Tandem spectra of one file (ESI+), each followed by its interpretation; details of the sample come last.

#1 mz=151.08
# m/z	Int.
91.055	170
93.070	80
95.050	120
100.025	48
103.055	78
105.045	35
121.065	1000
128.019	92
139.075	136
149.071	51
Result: No formula scored well. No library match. RT = 164 s

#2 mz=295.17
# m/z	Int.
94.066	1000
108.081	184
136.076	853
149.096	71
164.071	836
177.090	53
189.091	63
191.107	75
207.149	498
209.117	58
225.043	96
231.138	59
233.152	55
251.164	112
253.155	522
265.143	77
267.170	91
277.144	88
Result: Fragments with one fitting formula: 149.096 C10H13O+, 108.081 C7H10N+, 94.066 C6H8N+. No formula scored well. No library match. RT = 163 s

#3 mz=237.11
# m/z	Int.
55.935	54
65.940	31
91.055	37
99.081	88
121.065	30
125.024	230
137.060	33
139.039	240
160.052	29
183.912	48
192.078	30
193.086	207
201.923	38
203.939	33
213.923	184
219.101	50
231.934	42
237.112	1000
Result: Fragments with one fitting formula: 99.081 C6H11O+. No formula scored well. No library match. RT = 165 s

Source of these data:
Source: Nigrospora oryzae
Mass spectrometer: Q Exactive Plus
Preparation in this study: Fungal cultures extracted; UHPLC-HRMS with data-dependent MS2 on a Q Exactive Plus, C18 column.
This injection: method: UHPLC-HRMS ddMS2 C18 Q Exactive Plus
Dataset: environmental fungi dataset 01
